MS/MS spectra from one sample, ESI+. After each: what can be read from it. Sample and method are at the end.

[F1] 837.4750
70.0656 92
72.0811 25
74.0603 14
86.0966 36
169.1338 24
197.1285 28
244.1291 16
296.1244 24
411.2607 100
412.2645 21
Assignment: Ion formula probably C39H65N8O12+. RT 161 s.
Annotated peaks: m/z 70.0656 C4H8N+; m/z 72.0811 C4H10N+; m/z 74.0603 C3H8NO+; m/z 86.0966 C5H12N+; m/z 169.1338 C9H17N2O+; m/z 197.1285 C10H17N2O2+; m/z 244.1291 C10H18N3O4+

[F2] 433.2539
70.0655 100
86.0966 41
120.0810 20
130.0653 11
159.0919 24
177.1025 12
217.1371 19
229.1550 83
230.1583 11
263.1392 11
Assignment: Fragments with one fitting formula: 159.0919 C10H11N2+, 130.0653 C9H8N+, 86.0966 C5H12N+, 70.0655 C4H8N+. RT 161 s.

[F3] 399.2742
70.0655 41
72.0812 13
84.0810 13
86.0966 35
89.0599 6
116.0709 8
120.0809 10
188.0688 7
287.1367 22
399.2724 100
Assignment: Fragments with one fitting formula: 116.0709 C5H10NO2+, 89.0599 C4H9O2+, 86.0966 C5H12N+, 84.0810 C5H10N+, 72.0812 C4H10N+, 70.0655 C4H8N+. RT 162 s.

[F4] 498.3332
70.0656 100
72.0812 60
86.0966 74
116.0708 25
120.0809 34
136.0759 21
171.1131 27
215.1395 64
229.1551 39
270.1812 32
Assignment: Candidate ion formulas, none certain: C29H44N3O4+ (95% of fragment height). Fragments with one fitting formula: 171.1131 C8H15N2O2+, 136.0759 C8H10NO+, 116.0708 C5H10NO2+, 86.0966 C5H12N+, 72.0812 C4H10N+, 70.0656 C4H8N+. RT 164 s.

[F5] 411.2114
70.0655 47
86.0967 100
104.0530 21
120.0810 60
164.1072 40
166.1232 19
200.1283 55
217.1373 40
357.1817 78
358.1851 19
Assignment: Fragments with one fitting formula: 166.1232 C10H16NO+, 86.0967 C5H12N+, 70.0655 C4H8N+. RT 164 s.

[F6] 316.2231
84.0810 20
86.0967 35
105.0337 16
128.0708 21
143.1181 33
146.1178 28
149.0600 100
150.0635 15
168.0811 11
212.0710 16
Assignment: Ion formula probably C15H30N3O4+. The call may need more than this one scan. RT 164 s.
Candidates for C15H29N3O4 [M+H]+, with the chance of each: 0.21 CC(C)C(N)C(=O)NC(C(=O)NC(C(=O)O)C(C)C)C(C)C; 0.79 other
Annotated peaks: m/z 84.0810 C5H10N+; m/z 86.0967 C5H12N+; m/z 105.0337 C7H5O+; m/z 128.0708 C6H10NO2+ (C9H20N2O2 lost); m/z 143.1181 C7H15N2O+ (C8H15NO3 lost); m/z 146.1178 C7H16NO2+ (C8H14N2O2 lost); m/z 149.0600 C9H9O2+ (C6H21N3O2 lost); m/z 168.0811 C12H10N+ (C3H20N2O4 lost)

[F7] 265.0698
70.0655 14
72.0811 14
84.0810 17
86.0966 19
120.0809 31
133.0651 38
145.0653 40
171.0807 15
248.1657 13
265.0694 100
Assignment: Ion formula C12H10N4NaO2+; adduct and structure open. Another ion of the same compound would help confirm this. RT 165 s.

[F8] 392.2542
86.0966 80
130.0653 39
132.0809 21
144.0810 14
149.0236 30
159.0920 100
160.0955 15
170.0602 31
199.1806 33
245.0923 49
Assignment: Tentatively Leu-Leu-Phe, CC(C)CC(N)C(=O)NC(CC(C)C)C(=O)NC(Cc1ccccc1)C(=O)O or a related isomer (C21H33N3O4, [M+H]+). Likely class: Polypeptides. RT 165 s.
Candidates for C21H33N3O4 [M+H]+, with the chance of each: 0.10 Leu-Leu-Phe, CC(C)CC(N)C(=O)NC(CC(C)C)C(=O)NC(Cc1ccccc1)C(=O)O; 0.04 Leu-Ile-Phe, CCC(C)C(NC(=O)C(N)CC(C)C)C(=O)NC(Cc1ccccc1)C(=O)O; 0.86 other
Annotated peaks: m/z 86.0966 C5H12N+; m/z 130.0653 C9H8N+; m/z 132.0809 C9H10N+; m/z 144.0810 C10H10N+; m/z 149.0236 C8H5O3+; m/z 159.0920 C10H11N2+; m/z 170.0602 C11H8NO+; m/z 199.1806 C11H23N2O+ (C10H11NO3 lost)

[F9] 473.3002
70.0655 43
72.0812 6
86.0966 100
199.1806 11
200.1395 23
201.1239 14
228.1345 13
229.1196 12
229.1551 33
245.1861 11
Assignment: Ion formula probably C22H41N4O7+. This scan alone may not settle the call. RT 165 s.
Annotated peaks: m/z 70.0655 C4H8N+; m/z 72.0812 C4H10N+; m/z 86.0966 C5H12N+; m/z 199.1806 C11H23N2O+; m/z 200.1395 C9H18N3O2+; m/z 201.1239 C9H17N2O3+; m/z 228.1345 C10H18N3O3+; m/z 229.1196 C10H17N2O4+; m/z 229.1551 C11H21N2O3+; m/z 245.1861 C12H25N2O3+

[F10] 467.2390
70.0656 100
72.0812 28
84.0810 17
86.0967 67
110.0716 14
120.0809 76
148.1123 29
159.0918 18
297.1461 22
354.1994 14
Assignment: Fragments with one fitting formula: 159.0918 C10H11N2+, 148.1123 C10H14N+, 86.0967 C5H12N+, 84.0810 C5H10N+, 72.0812 C4H10N+, 70.0656 C4H8N+. RT 166 s.

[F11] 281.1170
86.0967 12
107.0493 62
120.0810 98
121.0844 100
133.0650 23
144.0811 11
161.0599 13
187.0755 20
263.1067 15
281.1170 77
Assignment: Losses from the precursor: H2O to 263.1067. Fragments with one fitting formula: 144.0811 C10H10N+, 107.0493 C7H7O+, 86.0967 C5H12N+. RT 167 s.

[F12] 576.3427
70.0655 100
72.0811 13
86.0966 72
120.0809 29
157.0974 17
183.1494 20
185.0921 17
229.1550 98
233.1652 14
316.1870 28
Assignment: Tentatively CCC(C)C(NC(=O)C(CO)NC(=O)C1CCCN1C(=O)C(CC(C)C)NC(=O)C(N)Cc1ccccc1)C(=O)O or a related isomer (C29H45N5O7, [M+H]+). Likely class: Polypeptides. RT 167 s.
Annotated peaks: m/z 70.0655 C4H8N+; m/z 72.0811 C4H10N+; m/z 86.0966 C5H12N+; m/z 157.0974 C7H13N2O2+; m/z 183.1494 C10H19N2O+; m/z 185.0921 C8H13N2O3+; m/z 229.1550 C11H21N2O3+; m/z 233.1652 C14H21N2O+; m/z 316.1870 C14H26N3O5+

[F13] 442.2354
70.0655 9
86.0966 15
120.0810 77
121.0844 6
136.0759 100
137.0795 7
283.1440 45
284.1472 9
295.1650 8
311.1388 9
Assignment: C24H32N3O5+; most likely C24H31N3O5 as [M+H]+. No structure assigned. Likely class: Carboxylic acids and derivatives. RT 168 s.
Candidates for C24H31N3O5 [M+H]+, with the chance of each: 0.09 Tyr-Phe-Leu, CC(C)CC(NC(=O)C(Cc1ccccc1)NC(=O)C(N)Cc1ccc(O)cc1)C(=O)O; 0.08 Phe-Tyr-Leu, CC(C)CC(NC(=O)C(Cc1ccc(O)cc1)NC(=O)C(N)Cc1ccccc1)C(=O)O; 0.06 Phe-Tyr-Ile, CCC(C)C(NC(=O)C(Cc1ccc(O)cc1)NC(=O)C(N)Cc1ccccc1)C(=O)O; 0.04 Tyr-Phe-Ile, CCC(C)C(NC(=O)C(Cc1ccccc1)NC(=O)C(N)Cc1ccc(O)cc1)C(=O)O; 0.73 other
Annotated peaks: m/z 70.0655 C4H8N+; m/z 86.0966 C5H12N+; m/z 136.0759 C8H10NO+; m/z 283.1440 C17H19N2O2+ (C7H13NO3 lost); m/z 295.1650 C15H23N2O4+ (C9H9NO lost); m/z 311.1388 C18H19N2O3+ (C6H13NO2 lost)

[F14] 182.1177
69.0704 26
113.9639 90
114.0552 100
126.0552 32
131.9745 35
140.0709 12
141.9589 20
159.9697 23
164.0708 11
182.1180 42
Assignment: Ion formula probably C10H16NO2+. This scan alone may not settle the call. RT 168 s.

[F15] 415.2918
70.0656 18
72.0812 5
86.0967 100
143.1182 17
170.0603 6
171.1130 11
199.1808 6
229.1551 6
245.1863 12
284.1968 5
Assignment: Tentatively CC(C)CC(NC(=O)C(CC(C)C)NC(=O)C(NC(=O)C(C)N)C(C)C)C(=O)O or a related isomer (C20H38N4O5, [M+H]+). Likely class: Polypeptides. RT 169 s.
Annotated peaks: m/z 70.0656 C4H8N+; m/z 72.0812 C4H10N+; m/z 86.0967 C5H12N+; m/z 143.1182 C7H15N2O+; m/z 170.0603 C11H8NO+; m/z 171.1130 C8H15N2O2+; m/z 199.1808 C11H23N2O+; m/z 229.1551 C11H21N2O3+ (C9H18N2O2 lost); m/z 245.1863 C12H25N2O3+ (C8H14N2O2 lost); m/z 284.1968 C14H26N3O3+ (C6H13NO2 lost)

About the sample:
Sample origin: Mus musculus
MS platform: QExactive
Run details: material: feces; strain: DBA/2J; time: 1 week
Title: Mouse Paroxetine administration
Tags: fecal metabolome, paroxetine, mouse
Repository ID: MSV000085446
